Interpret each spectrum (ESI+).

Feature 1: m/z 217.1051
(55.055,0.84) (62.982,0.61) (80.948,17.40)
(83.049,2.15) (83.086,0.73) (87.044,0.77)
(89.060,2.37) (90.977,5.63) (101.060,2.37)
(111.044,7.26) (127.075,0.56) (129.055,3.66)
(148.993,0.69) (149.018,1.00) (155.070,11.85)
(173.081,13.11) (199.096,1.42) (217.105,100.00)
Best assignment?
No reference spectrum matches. Formula: undetermined. Small ions: 89.060 C4H9O2+, 83.049 C5H7O+. Eluted at 0.7 min.

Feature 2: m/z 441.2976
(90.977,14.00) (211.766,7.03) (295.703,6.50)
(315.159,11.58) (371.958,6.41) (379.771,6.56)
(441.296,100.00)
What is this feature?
Composition C26H42NaO4+; not identified further. This ion alone may not settle the call. Eluted at 0.7 min.

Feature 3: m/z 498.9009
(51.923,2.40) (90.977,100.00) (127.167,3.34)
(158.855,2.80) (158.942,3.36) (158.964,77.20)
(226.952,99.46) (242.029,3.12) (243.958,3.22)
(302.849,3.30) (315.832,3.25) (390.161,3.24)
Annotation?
Probably not a sample metabolite as such: salt cluster ion, C7H3O10F6Na6+. Eluted at 0.7 min.

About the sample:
Mass spectrometer: Q Exactive
Method: positive mode, Q Exactive, MS2 DDA
Run type: pooled QC
Title: DOM LCMS Interlab Ring Trial - Lab 2
